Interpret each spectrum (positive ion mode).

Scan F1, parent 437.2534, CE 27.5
1) 67.0551,"100" = C5H7+
2) 109.1016,"89" = C8H13+
3) 227.1278,"81" = C12H19O4+
4) 437.2519,"79" = C24H37O7+ (precursor)
5) 107.0860,"63" = C8H11+
6) 95.0861,"62" = C7H11+
7) 93.0704,"51" = C7H9+
8) 81.0706,"48" = C6H9+
9) 163.1119,"44" = C11H15O+
10) 135.1170,"41" = C10H15+
11) 119.0857,"38" = C9H11+
12) 145.1011,"36" = C11H13+
13) 91.0549,"34" = C7H7+
14) 121.1015,"33" = C9H13+
Interpretation: Tentative composition C24H37O7+. (p = 0.59).

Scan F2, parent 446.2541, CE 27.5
1) 138.0550,"100" = C7H8NO2+
2) 446.2538,"39" = C25H36NO6+ (precursor)
3) 94.0657,"4" = C6H8N+
4) 110.0604,"3"
Interpretation: Tentative composition C25H36NO6+. (p = 0.73).

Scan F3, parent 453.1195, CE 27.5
1) 191.0341,"100" = C10H7O4+
2) 100.1126,"58"
3) 123.0444,"49" = C7H7O2+
4) 343.0815,"45" = C18H15O7+
5) 163.0391,"41" = C9H7O3+
6) 137.0235,"26" = C7H5O3+
7) 301.0703,"26" = C16H13O6+
8) 210.1487,"20"
9) 209.1647,"20"
10) 147.0442,"19" = C9H7O2+
11) 435.3327,"18"
12) 182.1540,"16"
13) 313.0710,"15" = C17H13O6+
14) 135.0442,"14" = C8H7O2+
Interpretation: [M+H]+ of C24H20O9; best candidate, uncertain: Cinchonain-Ib, O=C1CC(c2ccc(O)c(O)c2)c2c(cc(O)c3c2OC(c2ccc(O)c(O)c2)C(O)C3)O1. Likely class: Flavonoids. (p = 0.64).
Candidates for C24H20O9 [M+H]+, with the chance of each: Cinchonain-Ib, O=C1CC(c2ccc(O)c(O)c2)c2c(cc(O)c3c2OC(c2ccc(O)c(O)c2)C(O)C3)O1, p=64%; cinchonain Id, O=C1CC(c2ccc(O)c(O)c2)c2c(O)cc3c(c2O1)CC(O)C(c1ccc(O)c(O)c1)O3, p=5%; O=C1CC(c2ccc(O)c(O)c2)c2c(cc3c(c2O)CC(O)C(c2ccc(O)c(O)c2)O3)O1, p=4%; not listed, p=27%

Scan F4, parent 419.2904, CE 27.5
1) 419.2904,"100" = C24H39N2O4+ (precursor)
2) 402.2638,"68" = C24H36NO4+ (loss of NH3)
3) 72.0804,"22" = C4H10N+
4) 360.2170,"19" = C21H30NO4+ (loss of C3H9N)
5) 150.0914,"12" = C9H12NO+
6) 304.0898,"7"
7) 151.0389,"5" = C8H7O3+
8) 72.0848,"4"
9) 384.2544,"3" = C24H34NO3+ (loss of H2O + NH3)
10) 152.0421,"3"
11) 70.0647,"3" = C4H8N+
12) 123.0443,"3" = C7H7O2+
13) 147.0443,"3"
14) 108.0434,"2"
Interpretation: Likely formula C24H38N2O4 ([M+H]+, ion C24H39N2O4+). (p = 0.85).

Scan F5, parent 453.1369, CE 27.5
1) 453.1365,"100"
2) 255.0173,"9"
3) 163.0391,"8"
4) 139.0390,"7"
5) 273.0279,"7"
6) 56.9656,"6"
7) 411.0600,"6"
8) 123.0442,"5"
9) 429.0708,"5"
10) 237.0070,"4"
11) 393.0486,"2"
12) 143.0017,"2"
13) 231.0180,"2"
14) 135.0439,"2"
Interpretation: Low-mass fragments fit 139.0390 C7H7O3+, 123.0442 C7H7O2+.

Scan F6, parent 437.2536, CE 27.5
1) 67.0551,"100" = C5H7+
2) 227.1279,"90" = C12H19O4+
3) 437.2536,"81" = C24H37O7+ (precursor)
4) 109.1016,"70" = C8H13+
5) 163.1119,"45" = C11H15O+
6) 95.0861,"39" = C7H11+
7) 93.0704,"38" = C7H9+
8) 135.1169,"38" = C10H15+
9) 107.0860,"33" = C8H11+
10) 81.0706,"31" = C6H9+
11) 145.1012,"24" = C11H13+
12) 79.0549,"24" = C6H7+
13) 119.0858,"21" = C9H11+
14) 91.0548,"17" = C7H7+
Interpretation: Tentative composition C24H37O7+. (p = 0.59).

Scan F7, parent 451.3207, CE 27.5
1) 259.0966,"100"
2) 163.0390,"88" = C9H7O3+
3) 451.3212,"71" = C30H43O3+ (precursor)
4) 119.0858,"48" = C9H11+
5) 97.0653,"37" = C6H9O+
6) 405.3163,"34" = C29H41O+ (loss of CH2O2)
7) 105.0703,"34" = C8H9+
8) 107.0859,"32" = C8H11+
9) 95.0861,"30" = C7H11+
10) 145.1014,"30" = C11H13+
11) 81.0706,"29" = C6H9+
12) 133.1013,"25" = C10H13+
13) 69.0707,"24" = C5H9+
14) 159.1168,"23" = C12H15+
Interpretation: Composition C30H43O3+; not identified further. (p = 1.00).

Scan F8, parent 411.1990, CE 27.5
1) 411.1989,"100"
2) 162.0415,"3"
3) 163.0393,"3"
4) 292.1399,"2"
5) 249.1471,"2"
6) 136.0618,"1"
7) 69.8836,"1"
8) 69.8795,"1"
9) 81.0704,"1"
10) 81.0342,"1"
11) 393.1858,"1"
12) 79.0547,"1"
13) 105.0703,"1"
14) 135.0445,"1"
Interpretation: Neutral losses: C6H10O5 to 249.1471. Low-mass fragments fit 162.0415 C6H4N5O+, 136.0618 C5H6N5+, 105.0703 C8H9+, 81.0704 C6H9+, 79.0547 C6H7+. Often a marker: 136.0618 (protonated adenine); isomers are possible.

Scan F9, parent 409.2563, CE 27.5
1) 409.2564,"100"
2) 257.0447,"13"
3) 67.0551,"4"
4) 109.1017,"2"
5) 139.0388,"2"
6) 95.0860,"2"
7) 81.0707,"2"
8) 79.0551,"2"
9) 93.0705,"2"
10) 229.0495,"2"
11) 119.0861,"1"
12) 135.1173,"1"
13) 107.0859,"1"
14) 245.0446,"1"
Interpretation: Low-mass fragments fit 139.0388 C7H7O3+, 135.1173 C10H15+, 119.0861 C9H11+, 109.1017 C8H13+, 107.0859 C8H11+, 95.0860 C7H11+, 93.0705 C7H9+.

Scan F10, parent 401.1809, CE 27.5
1) 72.0816,"100"
2) 97.0290,"21" = C5H5O2+
3) 85.0291,"21" = C4H5O2+
4) 81.0707,"17" = C6H9+
5) 69.0344,"15" = C4H5O+
6) 123.0443,"15" = C7H7O2+
7) 127.0393,"15" = C6H7O3+
8) 81.0342,"14" = C5H5O+
9) 119.0858,"14" = C9H11+
10) 121.0288,"11" = C7H5O2+
11) 87.0084,"11" = C3H3O3+
12) 153.0547,"10" = C8H9O3+
13) 107.0859,"9" = C8H11+
14) 105.0186,"9" = C3H5O4+
Interpretation: Tentative composition C19H29O9+. (p = 0.59).

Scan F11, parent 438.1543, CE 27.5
1) 189.0329,"100"
2) 84.0451,"89" = C4H6NO+
3) 86.9905,"61" = C3H3OS+
4) 215.0486,"49"
5) 143.0275,"35" = C5H7N2OS+
6) 85.0113,"32" = C4H5S+
7) 291.1010,"32" = C11H19N2O5S+
8) 112.0220,"30" = C5H6NS+
9) 130.0500,"28" = C5H8NO3+
10) 86.0066,"28" = C3H4NS+
11) 116.0168,"22" = C4H6NOS+
12) 142.0323,"20" = C6H8NOS+
13) 76.0223,"19" = C2H6NS+
14) 233.0590,"19" = C8H13N2O4S+
Interpretation: Likely formula C16H27N3O9S ([M+H]+, ion C16H28N3O9S+). (p = 0.77).

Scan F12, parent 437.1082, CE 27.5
1) 287.0551,"100" = C15H11O6+
2) 317.0656,"68" = C16H13O7+
3) 341.0657,"39" = C18H13O7+ (loss of C2H8O4)
4) 401.0866,"23" = C20H17O9+ (loss of 2 H2O)
5) 272.0315,"20" = C14H8O6+•
6) 313.0699,"20"
7) 383.0761,"19" = C20H15O8+ (loss of 3 H2O)
8) 371.0760,"17" = C19H15O8+ (loss of CH6O3)
9) 419.0975,"16" = C20H19O10+ (loss of H2O)
10) 353.0658,"15" = C19H13O7+ (loss of CH8O4)
11) 437.1029,"14"
12) 271.0602,"14" = C15H11O5+
13) 299.0554,"12" = C16H11O6+
14) 151.0392,"12" = C8H7O3+
Interpretation: [M+H]+ of C20H20O11; a weak lead is Homomangiferin, COc1cc2oc3cc(O)c(O)cc3c(=O)c2c(O)c1C1OC(CO)C(O)C(O)C1O or something close to it. Likely class: Benzopyrans. (p = 0.51).
Candidates for C20H20O11 [M+H]+, with the chance of each: Irisxanthone, COc1c(O)ccc2c(=O)c3c(O)c(C4OC(CO)C(O)C(O)C4O)c(O)cc3oc12, p=20%; 7-O-Methylmangiferin, COc1cc2c(=O)c3c(O)c(C4OC(CO)C(O)C(O)C4O)c(O)cc3oc2cc1O, p=9%; Homomangiferin, COc1cc2oc3cc(O)c(O)cc3c(=O)c2c(O)c1C1OC(CO)C(O)C(O)C1O, p=4%; not listed, p=67%

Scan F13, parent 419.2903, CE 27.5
1) 419.2905,"100" = C24H39N2O4+ (precursor)
2) 72.0816,"63" = C4H10N+
3) 402.2639,"51" = C24H36NO4+ (loss of NH3)
4) 360.2166,"13" = C21H30NO4+ (loss of C3H9N)
5) 106.0657,"9" = C7H8N+
6) 163.0390,"7" = C9H7O3+
7) 150.0916,"6" = C9H12NO+
8) 107.0689,"6"
9) 401.2810,"5" = C24H37N2O3+ (loss of H2O)
10) 107.0497,"5" = C7H7O+
11) 384.2543,"5" = C24H34NO3+ (loss of H2O + NH3)
12) 348.2170,"4" = C20H30NO4+ (loss of C4H9N)
13) 70.0660,"4" = C4H8N+
14) 69.8941,"4"
Interpretation: Likely formula C24H38N2O4 ([M+H]+, ion C24H39N2O4+). (p = 0.84).

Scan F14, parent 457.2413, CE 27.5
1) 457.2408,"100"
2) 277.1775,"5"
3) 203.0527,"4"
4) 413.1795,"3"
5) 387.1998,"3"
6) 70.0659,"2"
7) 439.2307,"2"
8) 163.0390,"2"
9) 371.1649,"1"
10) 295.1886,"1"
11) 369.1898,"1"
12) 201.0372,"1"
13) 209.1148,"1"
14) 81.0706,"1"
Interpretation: Neutral losses: H2O to 439.2307, C6H10O5 to 295.1886, C6H12O6 to 277.1775. Low-mass fragments fit 81.0706 C6H9+.

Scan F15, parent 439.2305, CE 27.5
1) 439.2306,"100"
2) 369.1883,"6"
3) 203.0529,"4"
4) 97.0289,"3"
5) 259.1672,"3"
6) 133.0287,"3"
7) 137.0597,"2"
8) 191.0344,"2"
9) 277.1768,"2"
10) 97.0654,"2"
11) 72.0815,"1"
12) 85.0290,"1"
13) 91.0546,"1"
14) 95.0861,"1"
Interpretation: Neutral losses: C6H12O6 to 259.1672. Low-mass fragments fit 97.0654 C6H9O+, 97.0289 C5H5O2+, 95.0861 C7H11+, 91.0546 C7H7+, 85.0290 C4H5O2+, 72.0815 C4H10N+. Often a marker: 91.0546 (benzyl or tropylium); isomers are possible.

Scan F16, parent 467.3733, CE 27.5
1) 467.3734,"100" = C28H51O5+ (precursor)
2) 67.0551,"91" = C5H7+
3) 109.1016,"65" = C8H13+
4) 57.0708,"36" = C4H9+
5) 71.0863,"27" = C5H11+
6) 81.0706,"23" = C6H9+
7) 95.0861,"22" = C7H11+
8) 173.1174,"22" = C9H17O3+
9) 83.0862,"14" = C6H11+
10) 55.0551,"12" = C4H7+
11) 85.1019,"12" = C6H13+
12) 69.0707,"9" = C5H9+
13) 239.2367,"8" = C16H31O+
14) 59.0501,"6" = C3H7O+
Interpretation: Tentative composition C28H51O5+. (p = 0.81).

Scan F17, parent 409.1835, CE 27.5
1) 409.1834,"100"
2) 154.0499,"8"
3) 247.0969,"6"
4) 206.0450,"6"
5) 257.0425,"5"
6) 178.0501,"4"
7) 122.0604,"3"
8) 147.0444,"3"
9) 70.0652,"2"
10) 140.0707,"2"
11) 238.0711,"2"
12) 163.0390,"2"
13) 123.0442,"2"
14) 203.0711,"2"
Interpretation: Low-mass fragments fit 154.0499 C7H8NO3+, 140.0707 C7H10NO2+, 123.0442 C7H7O2+, 122.0604 C7H8NO+, 70.0652 C4H8N+. Often a marker: 70.0652 (proline immonium); isomers are possible.

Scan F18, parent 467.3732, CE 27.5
1) 467.3735,"100" = C28H51O5+ (precursor)
2) 67.0551,"76" = C5H7+
3) 109.1016,"59" = C8H13+
4) 57.0708,"28" = C4H9+
5) 81.0705,"22" = C6H9+
6) 71.0863,"20" = C5H11+
7) 173.1174,"20" = C9H17O3+
8) 95.0861,"20" = C7H11+
9) 85.1019,"12" = C6H13+
10) 83.0862,"11" = C6H11+
11) 55.0551,"9" = C4H7+
12) 239.2370,"9" = C16H31O+
13) 69.0707,"7" = C5H9+
14) 155.1070,"5" = C9H15O2+
Interpretation: Tentative composition C28H51O5+. (p = 0.81).

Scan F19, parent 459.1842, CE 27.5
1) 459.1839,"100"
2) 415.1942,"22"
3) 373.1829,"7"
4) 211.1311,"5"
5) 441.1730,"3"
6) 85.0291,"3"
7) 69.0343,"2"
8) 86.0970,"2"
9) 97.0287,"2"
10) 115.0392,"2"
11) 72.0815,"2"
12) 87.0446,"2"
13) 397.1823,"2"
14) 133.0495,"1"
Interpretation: Neutral losses: CO2 to 415.1942. Low-mass fragments fit 115.0392 C5H7O3+, 97.0287 C5H5O2+, 87.0446 C4H7O2+, 86.0970 C5H12N+, 85.0291 C4H5O2+, 72.0815 C4H10N+.

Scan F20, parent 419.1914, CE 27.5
1) 153.1276,"100" = C10H17O+
2) 81.0706,"21" = C6H9+
3) 135.1171,"21" = C10H15+
4) 93.0705,"15" = C7H9+
5) 71.0500,"14" = C4H7O+
6) 107.0860,"11" = C8H11+
7) 139.0391,"7" = C7H7O3+
8) 85.0291,"6" = C4H5O2+
9) 163.0391,"6" = C9H7O3+
10) 79.0550,"6" = C6H7+
11) 401.2507,"4"
12) 105.0188,"4"
13) 73.0657,"4"
14) 127.0395,"4"
Interpretation: Likely formula C19H30O10 ([M+H]+, ion C19H31O10+). (p = 0.80).

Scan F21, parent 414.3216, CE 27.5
1) 351.2530,"100" = C21H35O4+ (loss of C2H9NO)
2) 119.0860,"38" = C9H11+
3) 229.0744,"37"
4) 179.1430,"34" = C12H19O+
5) 67.0550,"27" = C5H7+
6) 93.0705,"25" = C7H9+
7) 277.2163,"24"
8) 81.0706,"22" = C6H9+
9) 69.0707,"19" = C5H9+
10) 109.1015,"19" = C8H13+
11) 107.0860,"19" = C8H11+
12) 79.0550,"18" = C6H7+
13) 247.0860,"18"
14) 135.1167,"17" = C10H15+
Interpretation: Likely formula C23H40O5 ([M+NH4]+, ion C23H44NO5+). (p = 0.81).

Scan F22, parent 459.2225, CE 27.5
1) 211.1694,"100" = C13H23O2+
2) 109.1016,"81" = C8H13+
3) 135.1169,"74" = C10H15+
4) 193.1588,"41" = C13H21O+
5) 175.1485,"32" = C13H19+
6) 119.0859,"28" = C9H11+
7) 95.0861,"27" = C7H11+
8) 107.0860,"19" = C8H11+
9) 133.1014,"16" = C10H13+
10) 81.0706,"15" = C6H9+
11) 67.0550,"14" = C5H7+
12) 137.0963,"13" = C9H13O+
13) 123.0808,"11" = C8H11O+
14) 121.1016,"9" = C9H13+
Interpretation: [M+H]+ of C22H34O10; a weak lead is CC1=CC(=O)CC(C)(C)C1CCC(C)OC1OC(COC(=O)CC(=O)O)C(O)C(O)C1O or something close to it. Likely class: Fatty Acyls. (p = 0.68).
Candidates for C22H34O10 [M+H]+, with the chance of each: CC1=CC(=O)CC(C)(C)C1CCC(C)OC1OC(COC(=O)CC(=O)O)C(O)C(O)C1O, p=68%; not listed, p=32%

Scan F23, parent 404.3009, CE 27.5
1) 269.1749,"100"
2) 81.0707,"71" = C6H9+
3) 67.0551,"67" = C5H7+
4) 351.2536,"59" = C21H35O4+ (loss of 2 H2O + NH3)
5) 93.0705,"58" = C7H9+
6) 79.0550,"47" = C6H7+
7) 91.0551,"41" = C7H7+
8) 107.0858,"39" = C8H11+
9) 69.0708,"34" = C5H9+
10) 71.0863,"34" = C5H11+
11) 95.0862,"34" = C7H11+
12) 99.0811,"33" = C6H11O+
13) 55.0552,"33" = C4H7+
14) 277.2175,"30" = C18H29O2+
Interpretation: Likely formula C21H38O6 ([M+NH4]+, ion C21H42NO6+). (p = 0.96).

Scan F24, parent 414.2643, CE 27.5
1) 414.2645,"100" = C25H36NO4+ (precursor)
2) 70.0659,"34" = C4H8N+
3) 168.1023,"28" = C9H14NO2+
4) 221.1537,"15" = C14H21O2+
5) 145.1013,"15" = C11H13+
6) 128.0709,"14" = C6H10NO2+
7) 105.0703,"13" = C8H9+
8) 119.0859,"13" = C9H11+
9) 157.1013,"11" = C12H13+
10) 100.0762,"10" = C5H10NO+
11) 131.0857,"9" = C10H11+
12) 93.0704,"8" = C7H9+
13) 107.0860,"8" = C8H11+
14) 91.0548,"7" = C7H7+
Interpretation: Likely formula C25H35NO4 ([M+H]+, ion C25H36NO4+). (p = 0.75).

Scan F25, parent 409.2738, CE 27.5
1) 105.0704,"100" = C8H9+
2) 119.0859,"73" = C9H11+
3) 221.1538,"65" = C14H21O2+
4) 93.0705,"58" = C7H9+
5) 409.2720,"49" = C27H37O3+ (precursor)
6) 95.0497,"46" = C6H7O+
7) 81.0706,"45" = C6H9+
8) 147.1169,"44" = C11H15+
9) 257.0447,"42"
10) 91.0548,"42" = C7H7+
11) 145.1013,"35" = C11H13+
12) 107.0860,"34" = C8H11+
13) 67.0551,"31" = C5H7+
14) 95.0860,"30" = C7H11+
Interpretation: Likely formula C27H36O3 ([M+H]+, ion C27H37O3+). (p = 0.80).
Candidates for C27H36O3 [M+H]+, with the chance of each: Apo-10'-violaxanthal, CC(C=CC=O)=CC=CC=C(C)C=CC=C(C)C=CC12OC1(C)CC(O)CC2(C)C, p=23%; CC(C=CC=O)=CC=CC=C(C)C=CC=C(C)C1C=C2C(C)(C)CC(O)CC2(C)O1 (in silico), p=5%; CC(=O)CCCC(C)(C)C(=O)C=CC(C)=CC=CC(C)=CC=CC=C(C)C=CC=O, p=3%; not listed, p=69%

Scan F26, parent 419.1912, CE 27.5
1) 153.1275,"100" = C10H17O+
2) 139.0390,"99" = C7H7O3+
3) 163.0390,"86" = C9H7O3+
4) 85.0291,"56" = C4H5O2+
5) 127.0391,"35" = C6H7O3+
6) 69.0343,"30" = C4H5O+
7) 107.0858,"28" = C8H11+
8) 135.1167,"28" = C10H15+
9) 97.0289,"26" = C5H5O2+
10) 87.0082,"24" = C3H3O3+
11) 167.0706,"24" = C9H11O3+
12) 81.0707,"24" = C6H9+
13) 93.0705,"20" = C7H9+
14) 105.0185,"20" = C3H5O4+
Interpretation: Likely formula C19H30O10 ([M+H]+, ion C19H31O10+). (p = 0.82).

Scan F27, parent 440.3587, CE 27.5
1) 89.0603,"100" = C4H9O2+
2) 133.0860,"45" = C6H13O3+
3) 423.3307,"33"
4) 57.0708,"32" = C4H9+
5) 71.0863,"30" = C5H11+
6) 85.1018,"23" = C6H13+
7) 283.1752,"17" = C12H27O7+
8) 177.1123,"16" = C8H17O4+
9) 229.2167,"11" = C14H29O2+
10) 81.0704,"9" = C6H9+
11) 440.3636,"9" = C22H50NO7+ (precursor)
12) 69.0706,"9" = C5H9+
13) 95.0859,"7" = C7H11+
14) 109.1014,"7" = C8H13+
Interpretation: [M+NH4]+ of C22H46O7; a weak lead is CCCCCCCCCCOCCOCCOCCOCCOCCOCCO or something close to it. Likely class: Organooxygen compounds. (p = 0.61).
Candidates for C22H46O7 [M+NH4]+, with the chance of each: CCCCCCCCCCOCCOCCOCCOCCOCCOCCO, p=61%; CC(C)CCCCCCCOCCOCCOCCOCCOCCOCCO, p=6%; not listed, p=33%

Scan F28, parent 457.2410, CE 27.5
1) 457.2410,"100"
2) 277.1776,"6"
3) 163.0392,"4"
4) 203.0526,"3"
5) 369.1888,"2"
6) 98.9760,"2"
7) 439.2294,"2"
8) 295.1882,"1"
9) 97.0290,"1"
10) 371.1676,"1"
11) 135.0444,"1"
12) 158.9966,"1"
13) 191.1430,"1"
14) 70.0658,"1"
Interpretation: Neutral losses: C6H10O5 to 295.1882, C6H12O6 to 277.1776. Low-mass fragments fit 97.0290 C5H5O2+.

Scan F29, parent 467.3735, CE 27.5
1) 467.3737,"100" = C28H51O5+ (precursor)
2) 67.0551,"94" = C5H7+
3) 109.1016,"72" = C8H13+
4) 57.0708,"37" = C4H9+
5) 81.0706,"30" = C6H9+
6) 71.0864,"25" = C5H11+
7) 95.0862,"24" = C7H11+
8) 173.1174,"18" = C9H17O3+
9) 83.0862,"16" = C6H11+
10) 85.1019,"14" = C6H13+
11) 55.0552,"13" = C4H7+
12) 239.2368,"9" = C16H31O+
13) 313.2743,"8" = C19H37O3+
14) 69.0707,"8" = C5H9+
Interpretation: Tentative composition C28H51O5+. (p = 0.81).

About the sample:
Species named by the depositors: Coffea arabica
Acquired on: Q Exactive
Data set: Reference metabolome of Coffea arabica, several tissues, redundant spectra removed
